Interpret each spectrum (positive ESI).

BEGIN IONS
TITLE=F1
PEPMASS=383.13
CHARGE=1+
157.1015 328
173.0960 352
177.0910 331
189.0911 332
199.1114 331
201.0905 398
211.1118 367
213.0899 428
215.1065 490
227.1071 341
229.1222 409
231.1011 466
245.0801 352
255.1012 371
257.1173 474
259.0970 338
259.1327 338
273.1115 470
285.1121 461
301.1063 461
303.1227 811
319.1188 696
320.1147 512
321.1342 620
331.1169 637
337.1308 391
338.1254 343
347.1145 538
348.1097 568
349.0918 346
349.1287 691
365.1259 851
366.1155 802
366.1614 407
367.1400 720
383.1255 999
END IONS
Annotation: Reads as calcium adduct ion (CaC16H27N2O4S+). It comes off at 3.3 min.

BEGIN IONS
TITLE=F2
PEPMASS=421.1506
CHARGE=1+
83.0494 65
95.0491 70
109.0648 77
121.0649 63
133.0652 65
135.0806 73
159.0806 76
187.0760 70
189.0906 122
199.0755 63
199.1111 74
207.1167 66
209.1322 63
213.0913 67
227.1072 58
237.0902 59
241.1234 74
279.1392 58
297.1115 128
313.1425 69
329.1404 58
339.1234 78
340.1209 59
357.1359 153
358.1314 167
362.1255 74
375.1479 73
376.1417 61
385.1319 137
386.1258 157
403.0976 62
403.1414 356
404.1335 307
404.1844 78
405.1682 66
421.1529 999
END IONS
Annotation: No confident match or formula. It comes off at 3.4 min.

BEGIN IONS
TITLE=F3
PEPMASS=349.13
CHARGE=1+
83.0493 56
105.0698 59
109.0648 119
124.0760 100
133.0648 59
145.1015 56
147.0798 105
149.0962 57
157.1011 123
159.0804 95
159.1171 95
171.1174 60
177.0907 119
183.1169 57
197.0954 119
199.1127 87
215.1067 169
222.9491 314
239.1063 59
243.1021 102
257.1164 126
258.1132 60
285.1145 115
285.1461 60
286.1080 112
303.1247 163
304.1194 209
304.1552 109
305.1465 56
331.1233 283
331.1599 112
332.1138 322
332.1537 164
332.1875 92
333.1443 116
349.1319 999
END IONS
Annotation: Small ions: 171.1174 C13H15+, 159.1171 C12H15+, 157.1011 C12H13+, 145.1015 C11H13+, 105.0698 C8H9+. It comes off at 3.4 min.

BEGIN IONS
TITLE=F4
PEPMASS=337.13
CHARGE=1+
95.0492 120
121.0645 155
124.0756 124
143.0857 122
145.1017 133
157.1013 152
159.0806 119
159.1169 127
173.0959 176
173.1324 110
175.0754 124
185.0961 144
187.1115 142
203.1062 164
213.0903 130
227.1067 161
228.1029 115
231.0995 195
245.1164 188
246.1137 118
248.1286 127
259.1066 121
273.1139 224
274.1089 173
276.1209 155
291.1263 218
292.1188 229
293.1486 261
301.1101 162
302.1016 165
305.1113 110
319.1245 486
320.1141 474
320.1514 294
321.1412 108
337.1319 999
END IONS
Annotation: Small ions: 173.1324 C13H17+, 159.1169 C12H15+, 157.1013 C12H13+, 145.1017 C11H13+, 143.0857 C11H11+. It comes off at 3.4 min.

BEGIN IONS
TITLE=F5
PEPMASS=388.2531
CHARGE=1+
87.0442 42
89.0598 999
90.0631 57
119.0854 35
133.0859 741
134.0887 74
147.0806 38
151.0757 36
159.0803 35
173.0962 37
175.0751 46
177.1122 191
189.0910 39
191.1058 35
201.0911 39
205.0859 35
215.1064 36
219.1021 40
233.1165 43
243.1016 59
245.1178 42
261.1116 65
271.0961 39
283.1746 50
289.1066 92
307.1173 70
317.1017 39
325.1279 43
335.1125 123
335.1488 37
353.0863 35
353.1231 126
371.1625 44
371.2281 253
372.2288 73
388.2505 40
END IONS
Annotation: Small ions: 89.0598 C4H9O2+. Possible markers: 89.0598 (polyethylene glycol unit). It comes off at 3.4 min.

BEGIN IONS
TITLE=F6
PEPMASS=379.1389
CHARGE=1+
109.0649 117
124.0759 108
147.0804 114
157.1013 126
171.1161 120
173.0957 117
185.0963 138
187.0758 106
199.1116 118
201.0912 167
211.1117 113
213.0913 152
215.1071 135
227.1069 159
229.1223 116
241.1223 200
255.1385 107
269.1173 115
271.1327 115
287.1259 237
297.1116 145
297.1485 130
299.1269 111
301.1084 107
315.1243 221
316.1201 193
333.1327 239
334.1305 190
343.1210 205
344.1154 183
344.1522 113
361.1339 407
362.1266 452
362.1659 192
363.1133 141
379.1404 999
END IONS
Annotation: Small ions: 157.1013 C12H13+. It comes off at 3.4 min.

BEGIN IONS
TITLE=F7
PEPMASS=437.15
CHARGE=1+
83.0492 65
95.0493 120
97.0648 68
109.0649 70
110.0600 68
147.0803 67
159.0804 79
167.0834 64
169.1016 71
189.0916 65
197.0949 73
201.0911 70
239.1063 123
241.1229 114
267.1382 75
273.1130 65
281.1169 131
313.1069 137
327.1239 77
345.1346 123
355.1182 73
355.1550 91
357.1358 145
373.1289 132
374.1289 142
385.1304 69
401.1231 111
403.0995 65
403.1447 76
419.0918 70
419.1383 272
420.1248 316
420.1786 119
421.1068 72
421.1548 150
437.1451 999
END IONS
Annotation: Small ions: 169.1016 C13H13+. It comes off at 3.3 min.

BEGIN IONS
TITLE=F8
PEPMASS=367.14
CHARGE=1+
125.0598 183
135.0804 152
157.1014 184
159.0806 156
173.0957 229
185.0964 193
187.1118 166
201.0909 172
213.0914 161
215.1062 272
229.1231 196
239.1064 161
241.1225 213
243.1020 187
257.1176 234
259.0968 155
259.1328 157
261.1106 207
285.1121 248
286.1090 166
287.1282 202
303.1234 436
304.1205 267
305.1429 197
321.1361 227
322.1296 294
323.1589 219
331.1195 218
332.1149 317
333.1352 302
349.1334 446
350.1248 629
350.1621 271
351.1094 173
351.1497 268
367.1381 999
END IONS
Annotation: Likely metal adduct ion. It comes off at 3.4 min.

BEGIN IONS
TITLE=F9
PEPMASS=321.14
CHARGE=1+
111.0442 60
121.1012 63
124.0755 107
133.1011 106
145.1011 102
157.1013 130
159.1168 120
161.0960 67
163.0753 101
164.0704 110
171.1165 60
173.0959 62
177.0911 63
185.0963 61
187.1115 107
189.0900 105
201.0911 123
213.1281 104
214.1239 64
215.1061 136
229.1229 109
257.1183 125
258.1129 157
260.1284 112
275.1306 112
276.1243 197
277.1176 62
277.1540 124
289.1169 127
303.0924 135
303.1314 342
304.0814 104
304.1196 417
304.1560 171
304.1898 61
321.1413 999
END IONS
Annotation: Likely metal adduct ion. It comes off at 3.4 min.

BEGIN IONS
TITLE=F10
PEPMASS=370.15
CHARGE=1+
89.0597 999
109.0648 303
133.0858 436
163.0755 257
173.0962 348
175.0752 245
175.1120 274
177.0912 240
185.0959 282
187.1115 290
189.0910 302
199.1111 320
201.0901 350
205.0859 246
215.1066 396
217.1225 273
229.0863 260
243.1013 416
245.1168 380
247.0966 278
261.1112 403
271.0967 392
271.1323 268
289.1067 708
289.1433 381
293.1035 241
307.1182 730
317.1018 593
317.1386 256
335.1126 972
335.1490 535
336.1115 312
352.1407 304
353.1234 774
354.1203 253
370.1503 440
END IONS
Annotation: Small ions: 89.0597 C4H9O2+. Possible markers: 89.0597 (polyethylene glycol unit). It comes off at 3.4 min.

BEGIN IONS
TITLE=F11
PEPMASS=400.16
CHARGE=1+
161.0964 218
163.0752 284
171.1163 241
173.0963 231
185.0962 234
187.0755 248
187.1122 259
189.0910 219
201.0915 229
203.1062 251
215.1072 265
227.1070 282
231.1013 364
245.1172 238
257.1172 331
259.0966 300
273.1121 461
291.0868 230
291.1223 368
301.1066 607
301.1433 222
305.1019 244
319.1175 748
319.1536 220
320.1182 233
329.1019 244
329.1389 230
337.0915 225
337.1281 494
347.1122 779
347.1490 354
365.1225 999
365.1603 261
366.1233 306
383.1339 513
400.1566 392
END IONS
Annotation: No annotation. It comes off at 3.3 min.

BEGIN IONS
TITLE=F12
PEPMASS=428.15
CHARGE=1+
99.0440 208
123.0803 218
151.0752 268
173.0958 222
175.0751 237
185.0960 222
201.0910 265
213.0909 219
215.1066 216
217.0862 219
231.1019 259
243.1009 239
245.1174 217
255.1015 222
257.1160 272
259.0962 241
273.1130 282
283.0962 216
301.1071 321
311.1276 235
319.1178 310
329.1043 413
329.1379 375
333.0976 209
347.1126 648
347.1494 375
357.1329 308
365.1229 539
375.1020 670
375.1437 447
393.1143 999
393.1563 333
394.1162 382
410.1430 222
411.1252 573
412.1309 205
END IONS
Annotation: Unassigned. It comes off at 3.3 min.

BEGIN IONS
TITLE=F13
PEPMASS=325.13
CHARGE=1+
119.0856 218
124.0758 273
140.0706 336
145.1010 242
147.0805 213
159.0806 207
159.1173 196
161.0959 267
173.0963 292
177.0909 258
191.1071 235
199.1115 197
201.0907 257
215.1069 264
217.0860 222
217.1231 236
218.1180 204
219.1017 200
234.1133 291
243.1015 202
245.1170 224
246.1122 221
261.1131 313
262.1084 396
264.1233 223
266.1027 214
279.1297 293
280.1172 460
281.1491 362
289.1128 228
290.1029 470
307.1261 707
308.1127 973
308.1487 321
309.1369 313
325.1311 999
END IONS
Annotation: Reads as calcium adduct ion (CaC13H26O5Na+). It comes off at 3.4 min.

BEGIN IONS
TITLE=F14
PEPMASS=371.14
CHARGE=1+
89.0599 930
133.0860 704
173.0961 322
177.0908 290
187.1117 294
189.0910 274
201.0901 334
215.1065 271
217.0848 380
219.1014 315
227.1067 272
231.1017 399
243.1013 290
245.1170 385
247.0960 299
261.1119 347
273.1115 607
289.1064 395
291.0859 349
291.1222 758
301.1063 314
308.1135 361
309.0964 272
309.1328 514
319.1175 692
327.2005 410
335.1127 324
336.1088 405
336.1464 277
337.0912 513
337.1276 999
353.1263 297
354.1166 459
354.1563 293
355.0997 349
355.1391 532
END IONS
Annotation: Likely metal adduct ion. It comes off at 3.3 min.

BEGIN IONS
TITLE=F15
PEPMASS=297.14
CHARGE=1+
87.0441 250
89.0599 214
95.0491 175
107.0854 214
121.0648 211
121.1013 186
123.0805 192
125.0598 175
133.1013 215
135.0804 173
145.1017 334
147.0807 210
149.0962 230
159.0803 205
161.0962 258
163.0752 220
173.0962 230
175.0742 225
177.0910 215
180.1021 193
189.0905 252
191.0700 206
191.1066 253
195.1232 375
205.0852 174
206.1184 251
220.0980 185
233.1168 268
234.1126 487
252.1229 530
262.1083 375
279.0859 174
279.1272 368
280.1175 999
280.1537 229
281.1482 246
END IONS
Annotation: Reads as calcium adduct ion (CaC11H29O4S+). It comes off at 3.3 min.

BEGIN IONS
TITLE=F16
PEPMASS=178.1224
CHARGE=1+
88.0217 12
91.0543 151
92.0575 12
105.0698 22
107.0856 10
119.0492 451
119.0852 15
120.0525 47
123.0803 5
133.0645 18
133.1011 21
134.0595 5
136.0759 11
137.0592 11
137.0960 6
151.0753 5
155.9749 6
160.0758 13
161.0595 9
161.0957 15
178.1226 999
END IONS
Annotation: Small ions: 91.0543 C7H7+. Possible markers: 91.0543 (benzyl or tropylium). It comes off at 3.3 min.

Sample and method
Source given for the study: environmental samples
Acquired on: Q Exactive
Study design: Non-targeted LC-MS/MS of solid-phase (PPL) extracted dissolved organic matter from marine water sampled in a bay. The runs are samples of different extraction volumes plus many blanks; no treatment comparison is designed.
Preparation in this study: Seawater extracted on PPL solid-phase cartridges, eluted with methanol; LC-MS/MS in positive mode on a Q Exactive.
Material: seawater dissolved organic matter
Method: positive mode
Extract: PPL solid-phase extraction
Dataset: Marine DOM Hawaii K-Bay Survey
